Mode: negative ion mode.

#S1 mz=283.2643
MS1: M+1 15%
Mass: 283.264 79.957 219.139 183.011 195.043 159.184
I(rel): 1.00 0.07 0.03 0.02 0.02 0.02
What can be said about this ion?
The ion is C18H35O2-. Retention time: 90 s. CE 77.

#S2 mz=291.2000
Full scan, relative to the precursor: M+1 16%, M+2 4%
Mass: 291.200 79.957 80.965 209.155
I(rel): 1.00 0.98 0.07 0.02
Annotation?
Likely formula C15H32O3S ([M-H]-, ion C15H31O3S-). Confidence 0.73. Retention time: 90 s. CE 77.
Chance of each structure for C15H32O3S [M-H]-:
pentadecane-1-sulfonic acid, CCCCCCCCCCCCCCCS(=O)(=O)O 30%
2-methyltetradecane-1-sulfonic acid, CCCCCCCCCCCCC(C)CS(=O)(=O)O 3%
pentadecane-2-sulfonic acid, CCCCCCCCCCCCCC(C)S(=O)(=O)O 3%
not listed 64%
Peak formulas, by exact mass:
80.965 = HO3S-
291.200 = C15H31O3S- (precursor)

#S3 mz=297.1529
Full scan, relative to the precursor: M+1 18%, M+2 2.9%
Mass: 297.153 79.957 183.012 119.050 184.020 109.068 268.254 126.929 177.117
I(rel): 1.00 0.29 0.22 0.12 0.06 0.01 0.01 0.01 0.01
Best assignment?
[M-H]- of C16H26O3S; a weak lead is 4-decan-3-ylbenzenesulfonic acid, CCCCCCCC(CC)c1ccc(S(=O)(=O)O)cc1 or something close to it. Confidence 0.51. Retention time: 90 s. CE 77.
Chance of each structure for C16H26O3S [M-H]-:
4-decan-3-ylbenzenesulfonic acid, CCCCCCCC(CC)c1ccc(S(=O)(=O)O)cc1 26%
4-decan-5-ylbenzenesulfonic acid, CCCCCC(CCCC)c1ccc(S(=O)(=O)O)cc1 13%
C10-LAS, CCCCCCC(CCC)c1ccc(S(=O)(=O)O)cc1 10%
4-decan-2-ylbenzenesulfonic acid, CCCCCCCCC(C)c1ccc(S(=O)(=O)O)cc1 9%
not listed 42%
Peak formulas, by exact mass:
119.050 = C8H7O-
183.012 = C8H7O3S-
184.020 = C8H8O3S-•
297.153 = C16H25O3S- (precursor)

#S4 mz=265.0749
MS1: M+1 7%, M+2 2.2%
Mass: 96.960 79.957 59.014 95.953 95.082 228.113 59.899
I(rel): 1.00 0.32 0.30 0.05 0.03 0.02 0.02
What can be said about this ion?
Ion formula probably C10H17O6S-. Confidence 0.72. Retention time: 91 s. CE 77.
Peak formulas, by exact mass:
59.014 = C2H3O2-
96.960 = HO4S-

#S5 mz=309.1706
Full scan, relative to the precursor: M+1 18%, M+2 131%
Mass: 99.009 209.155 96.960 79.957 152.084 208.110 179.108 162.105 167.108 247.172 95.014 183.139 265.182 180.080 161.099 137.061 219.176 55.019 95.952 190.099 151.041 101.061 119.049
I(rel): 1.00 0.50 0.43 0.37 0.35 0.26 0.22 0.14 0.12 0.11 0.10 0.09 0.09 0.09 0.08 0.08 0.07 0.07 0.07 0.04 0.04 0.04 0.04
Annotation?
Likely formula C17H26O5 ([M-H]-, ion C17H25O5-). Confidence 0.70. Retention time: 91 s. CE 77.
Peak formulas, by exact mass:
55.019 = C3H3O-
95.014 = C5H3O2-
99.009 = C4H3O3-
137.061 = C8H9O2-
152.084 = C9H12O2-•
162.105 = C11H14O-•
167.108 = C10H15O2-
179.108 = C11H15O2-
183.139 = C11H19O2-
208.110 = C12H16O3-•
209.155 = C13H21O2-
219.176 = C15H23O-

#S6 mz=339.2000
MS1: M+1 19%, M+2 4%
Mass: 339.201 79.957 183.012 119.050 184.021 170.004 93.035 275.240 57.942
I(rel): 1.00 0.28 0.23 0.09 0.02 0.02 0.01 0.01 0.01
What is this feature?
Probably not a sample metabolite as such: calcium adduct ion, CaC13H35N2O3S-. Confidence 0.50. Retention time: 92 s. CE 77.

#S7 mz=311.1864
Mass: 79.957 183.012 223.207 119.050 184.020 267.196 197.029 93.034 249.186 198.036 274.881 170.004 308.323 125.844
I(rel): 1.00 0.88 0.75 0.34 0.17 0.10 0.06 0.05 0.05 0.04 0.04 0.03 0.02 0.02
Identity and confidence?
Likely formula C17H28O5 ([M-H]-, ion C17H27O5-). The spectrum may be mixed. Retention time: 92 s. CE 77.

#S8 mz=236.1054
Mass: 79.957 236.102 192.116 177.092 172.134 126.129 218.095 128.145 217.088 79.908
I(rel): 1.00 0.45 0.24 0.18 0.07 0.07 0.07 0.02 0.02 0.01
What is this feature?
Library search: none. Formula: undetermined. The spectrum may be mixed. Retention time: 92 s. CE 77.

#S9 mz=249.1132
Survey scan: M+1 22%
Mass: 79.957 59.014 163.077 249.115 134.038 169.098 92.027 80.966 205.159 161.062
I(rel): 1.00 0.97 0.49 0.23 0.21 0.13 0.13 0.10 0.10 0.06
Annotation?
Likely formula C14H18O4 ([M-H]-, ion C14H17O4-). Confidence 0.75. Retention time: 94 s. CE 77.
Peak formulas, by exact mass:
59.014 = C2H3O2-
92.027 = C6H4O-•
134.038 = C8H6O2-•
161.062 = C10H9O2-
163.077 = C10H11O2-
249.115 = C14H17O4- (precursor)

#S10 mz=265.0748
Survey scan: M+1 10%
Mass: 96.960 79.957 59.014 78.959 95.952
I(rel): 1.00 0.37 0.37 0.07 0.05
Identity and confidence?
Ion formula probably C10H17O6S-. Confidence 0.72. Retention time: 94 s. CE 77.
Peak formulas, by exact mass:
59.014 = C2H3O2-
96.960 = HO4S-

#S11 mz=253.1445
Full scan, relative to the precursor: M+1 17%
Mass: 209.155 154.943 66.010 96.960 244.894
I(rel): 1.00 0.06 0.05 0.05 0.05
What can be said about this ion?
Tentatively C=C1C(=O)OC(CCCCCCCC)C1C(=O)O (C14H22O4, [M-H]-). Confidence 0.60. Retention time: 97 s. CE 77.
Chance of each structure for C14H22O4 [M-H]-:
C=C1C(=O)OC(CCCCCCCC)C1C(=O)O 60%
not listed 40%
Peak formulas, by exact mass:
209.155 = C13H21O2-

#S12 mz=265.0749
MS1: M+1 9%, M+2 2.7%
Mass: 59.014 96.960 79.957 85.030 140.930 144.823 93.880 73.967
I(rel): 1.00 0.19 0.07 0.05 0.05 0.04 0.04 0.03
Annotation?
Likely formula C10H18O6S ([M-H]-, ion C10H17O6S-). This scan alone may not settle the call. Confidence 0.72. Retention time: 98 s. CE 77.
Peak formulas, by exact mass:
59.014 = C2H3O2-
85.030 = C4H5O2-
96.960 = HO4S-

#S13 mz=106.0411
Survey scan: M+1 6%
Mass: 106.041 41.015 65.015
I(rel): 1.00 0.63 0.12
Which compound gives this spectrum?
Likely formula C5H5N3 ([M-H]-, ion C5H4N3-). Confidence 0.90. Retention time: 98 s. CE 77.
Chance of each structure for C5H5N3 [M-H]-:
5-ethynyl-1H-imidazol-2-amine, C#Cc1cnc(N)[nH]1 11%
CC(CC#N)=NC#N (in silico) 4%
not listed 85%
Peak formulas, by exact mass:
65.015 = C3HN2-
106.041 = C5H4N3- (precursor)

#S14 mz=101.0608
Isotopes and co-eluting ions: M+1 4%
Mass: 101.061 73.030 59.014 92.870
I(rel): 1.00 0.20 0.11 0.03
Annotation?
Likely formula C5H10O2 ([M-H]-, ion C5H9O2-). Confidence 0.89. Retention time: 98 s. CE 77.
Chance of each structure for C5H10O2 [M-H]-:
2-methylcyclobutane-1,1-diol, CC1CCC1(O)O 43%
Ethyl propionate, CCOC(=O)CC 10%
Butyl formate, CCCCOC=O 4%
not listed 43%
Peak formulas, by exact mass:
59.014 = C2H3O2-
73.030 = C3H5O2-
101.061 = C5H9O2- (precursor)

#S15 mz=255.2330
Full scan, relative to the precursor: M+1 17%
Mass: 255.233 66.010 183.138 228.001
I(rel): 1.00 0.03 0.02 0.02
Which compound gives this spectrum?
The ion is C16H31O2-. May be an in-source fragment. Retention time: 99 s. CE 77.

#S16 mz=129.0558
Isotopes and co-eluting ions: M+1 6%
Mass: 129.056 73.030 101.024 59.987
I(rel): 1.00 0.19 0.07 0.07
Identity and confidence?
Likely formula C6H10O3 ([M-H]-, ion C6H9O3-). Confidence 0.82. Retention time: 99 s. CE 77.
Chance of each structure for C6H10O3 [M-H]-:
Propionic anhydride, CCC(=O)OC(=O)CC 11%
not listed 89%
Peak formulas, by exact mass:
73.030 = C3H5O2-
101.024 = C4H5O3-
129.056 = C6H9O3- (precursor)

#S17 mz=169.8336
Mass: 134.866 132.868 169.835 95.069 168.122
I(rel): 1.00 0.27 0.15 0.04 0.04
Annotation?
Reads as inorganic or metal-containing ion. Confidence 0.65. Retention time: 100 s. CE 77.

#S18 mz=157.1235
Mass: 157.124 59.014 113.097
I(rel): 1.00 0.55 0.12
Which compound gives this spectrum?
Likely formula C9H18O2 ([M-H]-, ion C9H17O2-). Confidence 0.88. The spectrum may be mixed. Retention time: 100 s. CE 77.
Peak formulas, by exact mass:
59.014 = C2H3O2-
113.097 = C7H13O-
157.124 = C9H17O2- (precursor)

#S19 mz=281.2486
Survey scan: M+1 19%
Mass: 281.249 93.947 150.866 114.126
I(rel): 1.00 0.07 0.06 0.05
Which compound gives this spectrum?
The ion is C18H33O2-. May be an in-source fragment. Retention time: 101 s. CE 77.

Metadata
Mass spectrometer: Thermo Orbitrap Exploris 240
This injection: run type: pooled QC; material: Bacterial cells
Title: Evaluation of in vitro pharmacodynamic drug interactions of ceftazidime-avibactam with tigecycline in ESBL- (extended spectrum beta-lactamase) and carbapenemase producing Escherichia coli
